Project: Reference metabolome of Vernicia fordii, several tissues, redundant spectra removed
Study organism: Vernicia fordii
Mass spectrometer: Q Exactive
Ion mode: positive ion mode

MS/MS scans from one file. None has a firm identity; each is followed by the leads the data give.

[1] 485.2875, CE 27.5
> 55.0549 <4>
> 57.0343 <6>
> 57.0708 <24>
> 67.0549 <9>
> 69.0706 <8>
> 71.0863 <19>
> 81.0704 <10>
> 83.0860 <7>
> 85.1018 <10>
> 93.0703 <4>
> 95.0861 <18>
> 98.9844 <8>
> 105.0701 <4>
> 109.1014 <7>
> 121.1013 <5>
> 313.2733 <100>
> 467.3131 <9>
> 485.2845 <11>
Tentatively the lipid LPG 16:0 (C22H45O9P, [M+H]+).
Assigned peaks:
485.2845 C22H46O9P+ (precursor)
313.2733 C19H37O3+
121.1013 C9H13+
109.1014 C8H13+
98.9844 H4O4P+
95.0861 C7H11+
93.0703 C7H9+
85.1018 C6H13+
83.0860 C6H11+
81.0704 C6H9+
71.0863 C5H11+
69.0706 C5H9+
67.0549 C5H7+
57.0708 C4H9+
57.0343 C3H5O+

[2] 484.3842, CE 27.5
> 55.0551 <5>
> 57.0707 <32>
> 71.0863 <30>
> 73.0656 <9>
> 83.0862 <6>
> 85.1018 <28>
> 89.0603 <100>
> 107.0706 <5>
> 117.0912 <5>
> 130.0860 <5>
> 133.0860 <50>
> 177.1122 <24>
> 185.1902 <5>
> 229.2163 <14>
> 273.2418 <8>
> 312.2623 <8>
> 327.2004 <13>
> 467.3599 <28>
Tentatively CCCCCCCCCCOCCOCCOCCOCCOCCOCCOCCO or a related isomer (C24H50O8, [M+NH4]+). Likely class: Organooxygen compounds.
Candidates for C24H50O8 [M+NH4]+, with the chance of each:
CCCCCCCCCCOCCOCCOCCOCCOCCOCCOCCO 0.67
other 0.33
Assigned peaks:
467.3599 C24H51O8+ (NH3 lost)
229.2163 C14H29O2+
185.1902 C12H25O+
177.1122 C8H17O4+
133.0860 C6H13O3+
117.0912 C6H13O2+
107.0706 C4H11O3+
89.0603 C4H9O2+
85.1018 C6H13+
83.0862 C6H11+
73.0656 C4H9O+
71.0863 C5H11+
57.0707 C4H9+
55.0551 C4H7+

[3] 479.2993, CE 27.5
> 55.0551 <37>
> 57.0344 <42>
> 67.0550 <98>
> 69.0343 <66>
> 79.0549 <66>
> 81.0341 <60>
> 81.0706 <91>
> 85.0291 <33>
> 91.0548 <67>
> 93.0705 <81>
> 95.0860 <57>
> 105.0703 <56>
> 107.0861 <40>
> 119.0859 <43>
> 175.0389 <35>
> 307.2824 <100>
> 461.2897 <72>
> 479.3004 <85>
Ion formula C27H43O7+; adduct and structure open.
Assigned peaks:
479.3004 C27H43O7+ (precursor)
461.2897 C27H41O6+ (H2O lost)
175.0389 C10H7O3+
119.0859 C9H11+
107.0861 C8H11+
105.0703 C8H9+
95.0860 C7H11+
93.0705 C7H9+
91.0548 C7H7+
85.0291 C4H5O2+
81.0706 C6H9+
81.0341 C5H5O+
79.0549 C6H7+
69.0343 C4H5O+
67.0550 C5H7+
57.0344 C3H5O+
55.0551 C4H7+

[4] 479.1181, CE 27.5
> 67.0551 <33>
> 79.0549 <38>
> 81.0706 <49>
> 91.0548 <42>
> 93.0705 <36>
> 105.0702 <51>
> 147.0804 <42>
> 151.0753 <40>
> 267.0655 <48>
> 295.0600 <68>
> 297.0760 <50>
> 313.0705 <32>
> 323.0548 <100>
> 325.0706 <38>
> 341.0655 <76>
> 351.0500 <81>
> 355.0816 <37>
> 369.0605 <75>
Best ion formula, uncertain: C22H23O12+.
Assigned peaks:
369.0605 C19H13O8+
355.0816 C19H15O7+
351.0500 C19H11O7+
341.0655 C18H13O7+
325.0706 C18H13O6+
313.0705 C17H13O6+
297.0760 C17H13O5+
295.0600 C17H11O5+
267.0655 C16H11O4+
151.0753 C9H11O2+
147.0804 C10H11O+
105.0702 C8H9+
93.0705 C7H9+
91.0548 C7H7+
81.0706 C6H9+
79.0549 C6H7+
67.0551 C5H7+

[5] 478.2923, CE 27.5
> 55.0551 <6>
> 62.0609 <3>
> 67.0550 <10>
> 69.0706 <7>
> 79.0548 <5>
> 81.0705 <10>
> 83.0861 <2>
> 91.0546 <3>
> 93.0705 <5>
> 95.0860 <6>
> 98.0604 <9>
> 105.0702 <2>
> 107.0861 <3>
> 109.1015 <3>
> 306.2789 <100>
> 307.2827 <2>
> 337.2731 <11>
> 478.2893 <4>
Likely GP-NAE 18:2, CCCCCC=CCC=CCCCCCCCC(=O)NCCOP(=O)(O)OCC(O)CO or a close isomer (C23H44NO7P, [M+H]+). Likely class: Glycerophospholipids.
Candidates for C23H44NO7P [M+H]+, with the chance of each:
GP-NAE 18:2, CCCCCC=CCC=CCCCCCCCC(=O)NCCOP(=O)(O)OCC(O)CO 0.73
other 0.27
Assigned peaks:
478.2893 C23H45NO7P+ (precursor)
337.2731 C21H37O3+
306.2789 C20H36NO+
98.0604 C5H8NO+
95.0860 C7H11+
93.0705 C7H9+
81.0705 C6H9+
79.0548 C6H7+
69.0706 C5H9+
67.0550 C5H7+
55.0551 C4H7+

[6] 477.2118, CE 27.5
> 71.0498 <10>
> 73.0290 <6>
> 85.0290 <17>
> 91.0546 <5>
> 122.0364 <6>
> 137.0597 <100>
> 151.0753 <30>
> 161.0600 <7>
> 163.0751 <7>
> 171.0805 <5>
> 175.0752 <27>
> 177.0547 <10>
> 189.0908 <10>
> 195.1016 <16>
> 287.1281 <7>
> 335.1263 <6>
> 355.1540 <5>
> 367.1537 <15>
Ion C25H33O9+, likely [M+H]+ of C25H32O9; structure open.
Assigned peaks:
367.1537 C22H23O5+
355.1540 C21H23O5+
287.1281 C17H19O4+
195.1016 C11H15O3+
189.0908 C12H13O2+
177.0547 C10H9O3+
175.0752 C11H11O2+
171.0805 C12H11O+
163.0751 C10H11O2+
161.0600 C10H9O2+
151.0753 C9H11O2+
137.0597 C8H9O2+
91.0546 C7H7+
85.0290 C4H5O2+
73.0290 C3H5O2+
71.0498 C4H7O+

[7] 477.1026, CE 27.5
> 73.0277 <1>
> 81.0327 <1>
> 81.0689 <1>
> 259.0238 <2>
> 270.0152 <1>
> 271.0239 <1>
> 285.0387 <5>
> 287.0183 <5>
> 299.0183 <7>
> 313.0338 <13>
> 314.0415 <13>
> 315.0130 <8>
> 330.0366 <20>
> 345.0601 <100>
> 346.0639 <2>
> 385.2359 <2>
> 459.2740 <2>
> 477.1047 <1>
Tentatively 3,7-Di-O-methylducheside A, COc1cc2c(=O)oc3c(OC)c(OC4OCC(O)C(O)C4O)cc4c(=O)oc(c1OC)c2c34 or a related isomer (C22H20O12, [M+H]+).
Candidates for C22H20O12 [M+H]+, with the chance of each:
3,7-Di-O-methylducheside A, COc1cc2c(=O)oc3c(OC)c(OC4OCC(O)C(O)C4O)cc4c(=O)oc(c1OC)c2c34 0.52
COc1cc2c(=O)oc3c(OC)c(OC4OC(CO)C(O)C4O)cc4c(=O)oc(c1OC)c2c34 0.12
other 0.36
Assigned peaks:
477.1047 C22H21O12+ (precursor)
345.0601 C17H13O8+
330.0366 C16H10O8+•
314.0415 C16H10O7+•
313.0338 C16H9O7+
285.0387 C15H9O6+

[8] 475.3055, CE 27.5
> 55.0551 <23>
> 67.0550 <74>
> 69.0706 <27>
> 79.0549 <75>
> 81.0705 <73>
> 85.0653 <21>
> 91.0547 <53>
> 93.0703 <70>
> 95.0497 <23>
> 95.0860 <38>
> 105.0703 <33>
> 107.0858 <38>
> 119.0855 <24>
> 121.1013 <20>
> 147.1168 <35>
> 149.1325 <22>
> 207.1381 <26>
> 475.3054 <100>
Best ion formula, uncertain: C28H43O6+.
Assigned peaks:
475.3054 C28H43O6+ (precursor)
207.1381 C13H19O2+
149.1325 C11H17+
147.1168 C11H15+
121.1013 C9H13+
119.0855 C9H11+
107.0858 C8H11+
105.0703 C8H9+
95.0860 C7H11+
95.0497 C6H7O+
93.0703 C7H9+
91.0547 C7H7+
85.0653 C5H9O+
81.0705 C6H9+
79.0549 C6H7+
69.0706 C5H9+
67.0550 C5H7+
55.0551 C4H7+

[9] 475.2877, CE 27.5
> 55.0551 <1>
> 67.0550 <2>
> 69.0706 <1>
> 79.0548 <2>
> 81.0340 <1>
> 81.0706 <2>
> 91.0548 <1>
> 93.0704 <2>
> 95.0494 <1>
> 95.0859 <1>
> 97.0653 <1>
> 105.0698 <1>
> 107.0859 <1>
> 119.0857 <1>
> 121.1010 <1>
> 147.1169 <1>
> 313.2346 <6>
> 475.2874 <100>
Best ion formula, uncertain: C28H43O4S+.
Assigned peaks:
475.2874 C28H43O4S+ (precursor)
147.1169 C11H15+
121.1010 C9H13+
119.0857 C9H11+
107.0859 C8H11+
105.0698 C8H9+
97.0653 C6H9O+
95.0859 C7H11+
95.0494 C6H7O+
93.0704 C7H9+
91.0548 C7H7+
81.0706 C6H9+
81.0340 C5H5O+
79.0548 C6H7+
69.0706 C5H9+
67.0550 C5H7+
55.0551 C4H7+

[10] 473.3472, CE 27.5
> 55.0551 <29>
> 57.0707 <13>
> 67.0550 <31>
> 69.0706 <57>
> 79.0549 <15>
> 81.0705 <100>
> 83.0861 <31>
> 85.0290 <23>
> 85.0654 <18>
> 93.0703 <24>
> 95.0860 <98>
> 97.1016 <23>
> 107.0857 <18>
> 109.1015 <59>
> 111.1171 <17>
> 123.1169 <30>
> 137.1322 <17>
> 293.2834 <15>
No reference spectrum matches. Tentative formulas, best first: C26H49O7+ (score 0.69, explains 79%). If right, neutral C26H48O7, [M+H]+. Under C26H49O7+: main product ions: 293.2834 C20H37O+, 137.1322 C10H17+, 123.1169 C9H15+, 111.1171 C8H15+, 109.1015 C8H13+, 107.0857 C8H11+, 97.1016 C7H13+, 95.0860 C7H11+, 93.0703 C7H9+, 85.0654 C5H9O+, 85.0290 C4H5O2+, 83.0861 C6H11+, 81.0705 C6H9+, 79.0549 C6H7+, 69.0706 C5H9+, 67.0550 C5H7+, 57.0707 C4H9+, 55.0551 C4H7+. Neutral losses: C6H12O6 to 293.2834.

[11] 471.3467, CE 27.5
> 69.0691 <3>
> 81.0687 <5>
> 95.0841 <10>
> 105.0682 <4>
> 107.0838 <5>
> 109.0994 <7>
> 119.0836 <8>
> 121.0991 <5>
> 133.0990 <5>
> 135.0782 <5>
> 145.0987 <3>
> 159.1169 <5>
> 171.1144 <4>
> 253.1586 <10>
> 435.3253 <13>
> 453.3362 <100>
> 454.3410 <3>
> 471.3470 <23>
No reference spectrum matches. Tentative formulas, best first: C30H47O4+ (score 0.95, explains 42%). Under C30H47O4+: fragments: 453.3362 C30H45O3+, 435.3253 C30H43O2+, 253.1586 C18H21O+, 159.1169 C12H15+. Neutral losses: H2O to 453.3362, 2 H2O to 435.3253.

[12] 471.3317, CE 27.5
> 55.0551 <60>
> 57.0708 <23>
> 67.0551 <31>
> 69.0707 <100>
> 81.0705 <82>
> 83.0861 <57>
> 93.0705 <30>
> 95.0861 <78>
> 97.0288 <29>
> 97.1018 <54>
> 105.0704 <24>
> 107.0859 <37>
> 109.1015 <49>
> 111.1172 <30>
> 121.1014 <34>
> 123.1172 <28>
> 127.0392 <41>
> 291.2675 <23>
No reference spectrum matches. No formula scored well. By mass alone: 127.0392 C6H7O3+, 123.1172 C9H15+, 121.1014 C9H13+, 111.1172 C8H15+, 109.1015 C8H13+, 107.0859 C8H11+, 105.0704 C8H9+, 97.1018 C7H13+, 97.0288 C5H5O2+, 95.0861 C7H11+, 93.0705 C7H9+, 83.0861 C6H11+, 81.0705 C6H9+.

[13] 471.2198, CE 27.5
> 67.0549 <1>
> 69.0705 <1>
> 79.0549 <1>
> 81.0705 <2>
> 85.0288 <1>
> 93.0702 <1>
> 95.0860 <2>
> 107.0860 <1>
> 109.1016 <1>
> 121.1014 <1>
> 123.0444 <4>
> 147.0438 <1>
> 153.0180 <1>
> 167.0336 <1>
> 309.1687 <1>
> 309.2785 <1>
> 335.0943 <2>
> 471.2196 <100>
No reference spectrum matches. Tentative formulas, best first: C21H36NaO10+ (score 0.40, explains 95%); C27H35O5S+ (score 0.36, explains 90%). Neutral losses: C6H10O5 to 309.1687. By mass alone: 123.0444 C7H7O2+, 121.1014 C9H13+, 109.1016 C8H13+, 107.0860 C8H11+, 95.0860 C7H11+, 93.0702 C7H9+, 85.0288 C4H5O2+, 81.0705 C6H9+, 79.0549 C6H7+, 69.0705 C5H9+, 67.0549 C5H7+.

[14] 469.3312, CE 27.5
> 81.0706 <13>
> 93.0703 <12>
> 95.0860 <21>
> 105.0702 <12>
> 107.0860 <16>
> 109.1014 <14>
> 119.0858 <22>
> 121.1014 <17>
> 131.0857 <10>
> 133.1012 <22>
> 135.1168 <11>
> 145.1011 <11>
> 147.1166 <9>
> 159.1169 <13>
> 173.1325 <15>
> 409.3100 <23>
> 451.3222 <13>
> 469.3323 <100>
Ion C30H45O4+, likely [M+H]+ of C30H44O4; structure open. Likely class: Prenol lipids.
Assigned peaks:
469.3323 C30H45O4+ (precursor)
451.3222 C30H43O3+ (H2O lost)
409.3100 C28H41O2+ (C2H4O2 lost)
173.1325 C13H17+
159.1169 C12H15+
147.1166 C11H15+
145.1011 C11H13+
135.1168 C10H15+
133.1012 C10H13+
131.0857 C10H11+
121.1014 C9H13+
119.0858 C9H11+
109.1014 C8H13+
107.0860 C8H11+
105.0702 C8H9+
95.0860 C7H11+
93.0703 C7H9+
81.0706 C6H9+

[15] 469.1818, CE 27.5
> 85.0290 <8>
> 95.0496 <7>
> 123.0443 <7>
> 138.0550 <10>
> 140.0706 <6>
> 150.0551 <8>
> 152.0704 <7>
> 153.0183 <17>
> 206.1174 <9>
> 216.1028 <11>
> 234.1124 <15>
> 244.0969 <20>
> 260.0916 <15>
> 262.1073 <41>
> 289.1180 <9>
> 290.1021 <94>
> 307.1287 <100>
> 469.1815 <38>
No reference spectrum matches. Tentative formulas, best first: C21H29N2O10+ (score 0.60, explains 97%). Under C21H29N2O10+: fragments: 307.1287 C15H19N2O5+, 290.1021 C15H16NO5+, 289.1180 C15H17N2O4+, 262.1073 C14H16NO4+, 260.0916 C14H14NO4+, 244.0969 C14H14NO3+, 234.1124 C13H16NO3+, 216.1028 C13H14NO2+, 206.1174 C12H16NO2+, 153.0183 C7H5O4+, 152.0704 C8H10NO2+, 150.0551 C8H8NO2+, 140.0706 C7H10NO2+, 138.0550 C7H8NO2+, 123.0443 C7H7O2+, 95.0496 C6H7O+, 85.0290 C4H5O2+. Neutral losses: C6H10O5 to 307.1287.
